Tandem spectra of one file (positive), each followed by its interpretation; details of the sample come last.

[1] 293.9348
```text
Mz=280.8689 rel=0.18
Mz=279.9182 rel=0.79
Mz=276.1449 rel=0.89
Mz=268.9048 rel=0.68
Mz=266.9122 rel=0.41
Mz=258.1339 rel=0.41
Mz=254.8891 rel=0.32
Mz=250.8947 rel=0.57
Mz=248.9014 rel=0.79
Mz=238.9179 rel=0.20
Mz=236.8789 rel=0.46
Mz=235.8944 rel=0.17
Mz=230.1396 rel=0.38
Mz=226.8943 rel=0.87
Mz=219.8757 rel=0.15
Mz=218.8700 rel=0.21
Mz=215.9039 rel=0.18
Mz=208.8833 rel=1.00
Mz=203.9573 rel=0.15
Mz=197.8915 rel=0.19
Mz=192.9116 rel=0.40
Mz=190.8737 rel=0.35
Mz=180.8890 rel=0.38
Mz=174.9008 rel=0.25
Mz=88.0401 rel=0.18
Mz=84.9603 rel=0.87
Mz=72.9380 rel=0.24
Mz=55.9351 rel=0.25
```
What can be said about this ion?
Reads as inorganic or metal-containing ion. The spectrum may be mixed. Eluted at 277 s. CE 40.

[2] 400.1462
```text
Mz=300.9650 rel=0.05
Mz=268.1044 rel=0.17 ann=C10H14N5O4+
Mz=219.0473 rel=0.07
Mz=219.0212 rel=0.09
Mz=136.0617 rel=1.00
Mz=97.0289 rel=0.05 ann=C5H5O2+
```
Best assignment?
Tentative composition C15H22N5O8+. Likely class: Purine nucleosides. Eluted at 277 s. CE 40.
Candidates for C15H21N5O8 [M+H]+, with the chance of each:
- Nc1ncnc2c1ncn2C1OC(CO)C(O)C1OC1OC(CO)C(O)C1O 0.13
- Nc1ncnc2c1ncn2C1OC(COC2OCC(O)C(O)C2O)C(O)C1O 0.10
- Nc1ncnc2c1ncn2C1OC(COC2OC(CO)C(O)C2O)C(O)C1O 0.09
- Nc1ncnc2c1ncn2C1OC(CO)C(OC2OC(CO)C(O)C2O)C1O 0.07
- none of these 0.61

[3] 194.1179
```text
Mz=194.1177 rel=1.00 ann=precursor
Mz=147.9657 rel=0.04
Mz=135.0441 rel=0.72 ann=C8H7O2+ loss of C3H9N
Mz=134.9750 rel=0.02
Mz=107.0495 rel=0.10 ann=C7H7O+ loss of C4H9NO
Mz=103.9398 rel=0.02
Mz=58.0659 rel=0.14 ann=C3H8N+
```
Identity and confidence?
Tentative composition C11H16NO2+. This spectrum alone may not be enough to confirm it. Eluted at 277 s. CE 40.

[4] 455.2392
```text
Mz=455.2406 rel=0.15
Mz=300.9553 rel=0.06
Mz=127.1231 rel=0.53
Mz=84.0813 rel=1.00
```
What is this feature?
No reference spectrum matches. Candidate ion formulas, none certain: C22H35N2O8+, score 0.76. Top candidate: [M+H]+ of C22H34N2O8. Assuming C22H35N2O8+: assigned ions: 127.1231 C7H15N2+, 84.0813 C5H10N+. Eluted at 277 s. CE 40.

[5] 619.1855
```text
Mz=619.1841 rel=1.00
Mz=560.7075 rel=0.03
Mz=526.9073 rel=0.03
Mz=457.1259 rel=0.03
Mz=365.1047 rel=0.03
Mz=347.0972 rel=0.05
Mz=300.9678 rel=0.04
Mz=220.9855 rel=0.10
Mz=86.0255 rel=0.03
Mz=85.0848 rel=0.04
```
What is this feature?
Composition C24H36NaO17+; not identified further. This scan alone may not settle the call. Eluted at 277 s. CE 40.

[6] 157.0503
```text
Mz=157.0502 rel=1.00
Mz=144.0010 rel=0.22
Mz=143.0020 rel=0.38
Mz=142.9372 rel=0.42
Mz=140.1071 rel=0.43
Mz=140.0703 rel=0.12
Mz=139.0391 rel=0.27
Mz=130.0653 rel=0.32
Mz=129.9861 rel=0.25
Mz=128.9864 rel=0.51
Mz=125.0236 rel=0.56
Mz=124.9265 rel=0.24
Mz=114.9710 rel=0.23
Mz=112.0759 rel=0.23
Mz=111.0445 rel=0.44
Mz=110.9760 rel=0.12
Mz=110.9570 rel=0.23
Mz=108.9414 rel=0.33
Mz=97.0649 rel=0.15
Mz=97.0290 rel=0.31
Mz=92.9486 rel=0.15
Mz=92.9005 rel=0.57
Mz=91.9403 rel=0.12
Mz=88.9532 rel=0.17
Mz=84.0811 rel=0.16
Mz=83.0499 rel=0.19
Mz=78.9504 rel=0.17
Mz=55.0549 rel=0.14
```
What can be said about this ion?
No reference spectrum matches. No formula scored well. Neutral losses: H2O to 139.0391, CH4O to 125.0236, CH2O2 to 111.0445, C2H4O2 to 97.0290. Low-mass fragments fit 139.0391 C7H7O3+, 125.0236 C6H5O3+, 111.0445 C6H7O2+, 97.0649 C6H9O+, 97.0290 C5H5O2+, 83.0499 C5H7O+, 55.0549 C4H7+. The spectrum may be mixed. Eluted at 277 s. CE 40.

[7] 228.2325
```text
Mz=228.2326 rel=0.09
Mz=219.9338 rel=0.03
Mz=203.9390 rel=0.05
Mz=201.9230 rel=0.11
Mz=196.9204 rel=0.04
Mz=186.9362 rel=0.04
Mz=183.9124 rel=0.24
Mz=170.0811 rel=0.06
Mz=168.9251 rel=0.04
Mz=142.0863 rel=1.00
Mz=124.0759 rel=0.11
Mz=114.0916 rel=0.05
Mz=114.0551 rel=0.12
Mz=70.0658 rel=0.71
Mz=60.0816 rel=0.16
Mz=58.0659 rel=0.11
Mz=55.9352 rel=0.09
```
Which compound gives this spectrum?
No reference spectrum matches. No formula scored well. Low-mass fragments fit 70.0658 C4H8N+, 60.0816 C3H10N+, 58.0659 C3H8N+. Possible markers: 70.0658 (proline immonium). The spectrum may be mixed. Eluted at 277 s. CE 40.

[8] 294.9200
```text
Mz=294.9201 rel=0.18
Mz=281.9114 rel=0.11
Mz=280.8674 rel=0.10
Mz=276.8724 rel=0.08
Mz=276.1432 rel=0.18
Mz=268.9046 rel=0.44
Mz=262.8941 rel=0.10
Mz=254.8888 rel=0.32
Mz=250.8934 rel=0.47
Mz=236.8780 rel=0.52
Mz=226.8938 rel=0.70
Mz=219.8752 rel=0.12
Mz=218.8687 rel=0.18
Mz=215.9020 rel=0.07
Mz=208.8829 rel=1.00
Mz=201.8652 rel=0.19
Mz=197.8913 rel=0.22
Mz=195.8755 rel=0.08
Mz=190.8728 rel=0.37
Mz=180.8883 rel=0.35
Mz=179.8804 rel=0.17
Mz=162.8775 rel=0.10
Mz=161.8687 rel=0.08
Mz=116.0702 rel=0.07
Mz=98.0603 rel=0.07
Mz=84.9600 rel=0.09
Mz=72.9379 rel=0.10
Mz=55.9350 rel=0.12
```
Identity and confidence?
Reads as inorganic or metal-containing ion. Eluted at 278 s. CE 40.

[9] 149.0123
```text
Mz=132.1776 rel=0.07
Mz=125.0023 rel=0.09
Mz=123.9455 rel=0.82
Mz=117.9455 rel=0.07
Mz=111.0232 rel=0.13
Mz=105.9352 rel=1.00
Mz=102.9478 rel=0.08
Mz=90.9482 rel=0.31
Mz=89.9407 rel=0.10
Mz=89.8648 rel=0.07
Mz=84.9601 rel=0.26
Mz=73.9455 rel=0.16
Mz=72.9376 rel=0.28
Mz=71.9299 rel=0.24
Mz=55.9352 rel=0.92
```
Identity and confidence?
Reads as inorganic or metal-containing ion. The spectrum may be mixed. Eluted at 278 s. CE 40.

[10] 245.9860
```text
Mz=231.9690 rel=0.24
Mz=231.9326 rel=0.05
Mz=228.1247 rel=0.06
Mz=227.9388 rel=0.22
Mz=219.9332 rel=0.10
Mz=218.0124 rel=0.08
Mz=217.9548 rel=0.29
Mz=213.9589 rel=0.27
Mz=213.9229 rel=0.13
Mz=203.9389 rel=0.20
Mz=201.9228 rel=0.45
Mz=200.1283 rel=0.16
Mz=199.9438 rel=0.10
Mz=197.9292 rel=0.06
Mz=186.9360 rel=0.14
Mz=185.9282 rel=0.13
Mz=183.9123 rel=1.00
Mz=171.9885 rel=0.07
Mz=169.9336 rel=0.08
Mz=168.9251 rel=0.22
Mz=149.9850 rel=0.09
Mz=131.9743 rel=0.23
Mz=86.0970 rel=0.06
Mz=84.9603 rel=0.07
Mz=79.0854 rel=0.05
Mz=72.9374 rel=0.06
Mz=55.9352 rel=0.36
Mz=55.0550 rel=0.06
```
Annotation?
Reads as inorganic or metal-containing ion. Eluted at 278 s. CE 40.

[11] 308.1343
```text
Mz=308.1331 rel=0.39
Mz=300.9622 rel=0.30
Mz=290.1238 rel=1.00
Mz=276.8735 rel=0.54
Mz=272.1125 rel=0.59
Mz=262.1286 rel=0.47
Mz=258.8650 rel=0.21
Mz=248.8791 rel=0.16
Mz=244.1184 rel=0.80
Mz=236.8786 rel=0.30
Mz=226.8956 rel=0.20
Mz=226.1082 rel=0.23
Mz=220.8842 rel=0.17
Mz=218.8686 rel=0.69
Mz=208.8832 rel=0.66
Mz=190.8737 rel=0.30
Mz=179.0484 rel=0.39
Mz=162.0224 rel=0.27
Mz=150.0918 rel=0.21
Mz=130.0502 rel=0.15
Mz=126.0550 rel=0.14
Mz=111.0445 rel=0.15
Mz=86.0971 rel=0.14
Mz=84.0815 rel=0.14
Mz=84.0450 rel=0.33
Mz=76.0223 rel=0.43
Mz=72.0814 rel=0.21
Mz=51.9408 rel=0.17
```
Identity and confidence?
Likely formula C12H21NO8 ([M+H]+, ion C12H22NO8+). Some main peaks are unassigned, so the spectrum may be mixed. Eluted at 278 s. CE 40.

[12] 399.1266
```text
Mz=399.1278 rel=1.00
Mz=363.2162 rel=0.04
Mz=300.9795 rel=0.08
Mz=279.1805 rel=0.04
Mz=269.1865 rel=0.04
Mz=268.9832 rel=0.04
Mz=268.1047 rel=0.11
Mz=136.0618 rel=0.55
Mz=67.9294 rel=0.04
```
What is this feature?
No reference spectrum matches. No formula scored well. Eluted at 278 s. CE 40.

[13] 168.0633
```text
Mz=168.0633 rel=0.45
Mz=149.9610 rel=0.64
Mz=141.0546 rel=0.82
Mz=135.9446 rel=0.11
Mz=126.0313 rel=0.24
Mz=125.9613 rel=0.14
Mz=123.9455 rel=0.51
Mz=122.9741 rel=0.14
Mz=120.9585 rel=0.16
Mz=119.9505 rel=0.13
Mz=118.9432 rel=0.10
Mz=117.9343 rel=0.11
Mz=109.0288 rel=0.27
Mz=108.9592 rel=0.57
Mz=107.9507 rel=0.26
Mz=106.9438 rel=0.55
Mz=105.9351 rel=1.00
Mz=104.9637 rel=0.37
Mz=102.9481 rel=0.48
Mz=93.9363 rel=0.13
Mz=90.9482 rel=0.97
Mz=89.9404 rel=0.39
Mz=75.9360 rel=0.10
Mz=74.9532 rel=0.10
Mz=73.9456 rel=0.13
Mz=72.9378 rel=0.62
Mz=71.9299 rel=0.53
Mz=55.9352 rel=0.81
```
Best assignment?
Reads as inorganic or metal-containing ion. The spectrum may be mixed. Eluted at 278 s. CE 40.

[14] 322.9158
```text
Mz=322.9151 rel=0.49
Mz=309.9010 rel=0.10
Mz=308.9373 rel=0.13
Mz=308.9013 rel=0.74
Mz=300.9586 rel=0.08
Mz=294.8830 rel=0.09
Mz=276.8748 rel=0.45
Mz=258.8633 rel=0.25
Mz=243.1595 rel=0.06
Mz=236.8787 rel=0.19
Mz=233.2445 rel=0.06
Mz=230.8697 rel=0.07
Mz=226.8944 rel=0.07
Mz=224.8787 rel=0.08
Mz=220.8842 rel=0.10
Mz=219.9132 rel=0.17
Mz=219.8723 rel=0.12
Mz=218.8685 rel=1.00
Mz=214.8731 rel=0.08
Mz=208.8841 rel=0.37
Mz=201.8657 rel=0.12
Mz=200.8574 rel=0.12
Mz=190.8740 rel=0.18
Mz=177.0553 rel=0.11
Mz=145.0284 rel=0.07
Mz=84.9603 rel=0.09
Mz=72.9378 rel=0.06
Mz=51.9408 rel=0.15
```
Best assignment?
Reads as inorganic or metal-containing ion. Eluted at 278 s. CE 40.

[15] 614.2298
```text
Mz=372.6816 rel=0.20
Mz=340.3992 rel=0.26
Mz=325.1144 rel=0.31 ann=C12H21O10+
Mz=300.9731 rel=0.46
Mz=218.1610 rel=0.60
Mz=218.1340 rel=0.76
Mz=217.8165 rel=0.21
Mz=163.0603 rel=0.46 ann=C6H11O5+
Mz=145.0493 rel=0.77 ann=C6H9O4+
Mz=127.0391 rel=0.42 ann=C6H7O3+
Mz=85.0289 rel=1.00 ann=C4H5O2+
```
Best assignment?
Likely formula C24H36O17 ([M+NH4]+, ion C24H40NO17+). Eluted at 278 s. CE 40.
Candidates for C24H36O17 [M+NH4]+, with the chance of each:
- OCC1OC(OC2C(CO)OC(OC3C(CO)OC(Oc4ccc(O)cc4)C(O)C3O)C(O)C2O)C(O)C(O)C1O 0.19
- OCC1OC(OCC2OC(OCC3OC(Oc4ccc(O)cc4)C(O)C(O)C3O)C(O)C(O)C2O)C(O)C(O)C1O 0.09
- O=C(Oc1ccccc1)C(O)C(O)C(O)C(O)COC1OC(COC2OC(CO)C(O)C(O)C2O)C(O)C(O)C1O 0.05
- none of these 0.67

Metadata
Species: Triticum aestivum
Mass spectrometer: Thermo Q Exactive HF-X Orbitrap
Run details: strain: Zhengmai 7698; material: grain; method: positive polarity, C18; extract: 80% methanol; cultivar: ZM7698; chromatography: Reversed phase; Thermo Hypersil GOLD C18 (100 x 2.1mm, 1.9um)
Title: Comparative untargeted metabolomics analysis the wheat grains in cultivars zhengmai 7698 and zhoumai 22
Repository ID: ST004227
